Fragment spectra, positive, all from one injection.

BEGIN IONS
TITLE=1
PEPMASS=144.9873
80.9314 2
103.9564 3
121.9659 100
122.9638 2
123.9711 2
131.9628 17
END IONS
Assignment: Likely inorganic or metal-containing ion. This scan alone may not settle the call. RT 10.5 min.

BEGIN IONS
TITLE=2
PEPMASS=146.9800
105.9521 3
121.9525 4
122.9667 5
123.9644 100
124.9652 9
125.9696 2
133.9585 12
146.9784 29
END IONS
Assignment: Likely inorganic or metal-containing ion. RT 10.1 min.

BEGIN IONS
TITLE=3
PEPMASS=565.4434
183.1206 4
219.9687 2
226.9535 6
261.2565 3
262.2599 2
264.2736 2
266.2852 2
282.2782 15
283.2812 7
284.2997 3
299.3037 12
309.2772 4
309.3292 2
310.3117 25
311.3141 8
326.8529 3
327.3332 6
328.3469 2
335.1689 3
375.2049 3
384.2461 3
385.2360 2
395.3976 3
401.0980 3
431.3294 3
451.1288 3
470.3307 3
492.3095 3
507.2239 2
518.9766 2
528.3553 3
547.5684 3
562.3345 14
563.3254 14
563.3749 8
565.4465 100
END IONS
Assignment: Best ion formula, uncertain: C32H62NaO6+. Another ion of the same compound would help confirm this. RT 9.7 min.

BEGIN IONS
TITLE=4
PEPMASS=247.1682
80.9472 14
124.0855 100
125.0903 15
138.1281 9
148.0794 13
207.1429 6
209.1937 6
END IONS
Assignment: Composition C16H23O2+; not identified further. This scan alone may not settle the call. Much of the strong signal is not assigned to this ion. RT 9.7 min.

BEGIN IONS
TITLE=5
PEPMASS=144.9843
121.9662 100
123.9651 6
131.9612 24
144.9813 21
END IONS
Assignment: Likely inorganic or metal-containing ion. This scan alone may not settle the call. RT 10.4 min.

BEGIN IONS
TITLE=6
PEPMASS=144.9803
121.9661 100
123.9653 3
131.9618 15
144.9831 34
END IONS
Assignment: Likely inorganic or metal-containing ion. RT 10.4 min.

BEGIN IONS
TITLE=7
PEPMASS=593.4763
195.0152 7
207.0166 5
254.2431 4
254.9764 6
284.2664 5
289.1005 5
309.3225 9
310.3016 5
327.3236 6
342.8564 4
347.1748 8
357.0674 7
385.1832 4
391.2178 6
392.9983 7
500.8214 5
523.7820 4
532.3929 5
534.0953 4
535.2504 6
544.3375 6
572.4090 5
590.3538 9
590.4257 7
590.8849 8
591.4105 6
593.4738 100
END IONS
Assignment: Best ion formula, uncertain: C36H65O6+. This scan alone may not settle the call. RT 10.3 min.

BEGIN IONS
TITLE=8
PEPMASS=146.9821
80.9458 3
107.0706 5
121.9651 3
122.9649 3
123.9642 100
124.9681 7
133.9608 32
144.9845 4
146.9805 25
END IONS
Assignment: Likely inorganic or metal-containing ion. RT 10.2 min.

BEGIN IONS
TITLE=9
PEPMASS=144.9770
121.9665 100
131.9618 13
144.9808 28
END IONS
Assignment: Likely inorganic or metal-containing ion. This scan alone may not settle the call. RT 10.2 min.

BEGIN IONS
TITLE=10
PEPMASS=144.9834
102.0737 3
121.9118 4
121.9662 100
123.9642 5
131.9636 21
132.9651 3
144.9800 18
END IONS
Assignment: Likely inorganic or metal-containing ion. RT 9.8 min.

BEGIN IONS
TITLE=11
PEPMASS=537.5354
281.2960 21 C18H37N2+
282.2803 100 C18H36NO+
283.2836 13
299.3072 25
300.3047 2
537.5364 65 C34H69N2O2+ precursor
END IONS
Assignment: [M+H]+ of C34H68N2O2; a weak lead is N-[2-(hexadecanoylamino)ethyl]hexadecanamide, CCCCCCCCCCCCCCCC(=O)NCCNC(=O)CCCCCCCCCCCCCCC or something close to it. Class: Fatty Acyls. RT 10.4 min.
Candidates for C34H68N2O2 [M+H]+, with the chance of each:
N-[2-(hexadecanoylamino)ethyl]hexadecanamide, CCCCCCCCCCCCCCCC(=O)NCCNC(=O)CCCCCCCCCCCCCCC, p=68%
something else, p=32%

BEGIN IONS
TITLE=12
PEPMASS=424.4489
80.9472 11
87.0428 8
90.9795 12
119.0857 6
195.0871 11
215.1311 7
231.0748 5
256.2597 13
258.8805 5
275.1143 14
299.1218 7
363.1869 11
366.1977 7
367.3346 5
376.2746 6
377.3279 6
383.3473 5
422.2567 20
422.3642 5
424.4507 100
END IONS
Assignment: Best ion formula, uncertain: C28H58NO+. This scan alone may not settle the call. RT 10.0 min.

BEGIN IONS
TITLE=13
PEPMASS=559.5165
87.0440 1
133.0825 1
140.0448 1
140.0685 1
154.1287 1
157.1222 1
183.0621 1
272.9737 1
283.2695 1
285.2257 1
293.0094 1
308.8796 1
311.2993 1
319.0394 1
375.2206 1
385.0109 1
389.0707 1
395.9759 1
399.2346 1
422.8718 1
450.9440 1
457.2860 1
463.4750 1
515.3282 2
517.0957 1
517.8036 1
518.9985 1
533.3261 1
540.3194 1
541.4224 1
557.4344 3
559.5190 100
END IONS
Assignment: Best ion formula, uncertain: C34H68N2NaO2+. Another ion of the same compound would help confirm this. RT 10.4 min.

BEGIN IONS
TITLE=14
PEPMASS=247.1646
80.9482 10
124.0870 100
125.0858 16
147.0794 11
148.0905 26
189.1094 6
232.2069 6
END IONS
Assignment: Best ion formula, uncertain: C11H23N2O4+. This scan alone may not settle the call. RT 9.8 min.

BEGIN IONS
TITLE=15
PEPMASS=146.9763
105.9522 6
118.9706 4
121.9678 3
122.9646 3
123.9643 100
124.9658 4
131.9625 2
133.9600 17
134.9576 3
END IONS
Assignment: Likely inorganic or metal-containing ion. RT 10.4 min.

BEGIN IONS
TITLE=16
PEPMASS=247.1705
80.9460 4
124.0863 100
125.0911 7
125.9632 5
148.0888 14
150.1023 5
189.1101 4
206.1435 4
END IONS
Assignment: Best ion formula, uncertain: C16H23O2+. This scan alone may not settle the call. Much of the strong signal is not assigned to this ion. RT 10.2 min.

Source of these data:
Source: Homo sapiens
MS platform: maXis impact HD
Material: stool (fecal swab)
Method: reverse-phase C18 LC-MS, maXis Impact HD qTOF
Extract: 90% ethanol-water
Project: American Gut Phase 1 - Metabolomics
Repository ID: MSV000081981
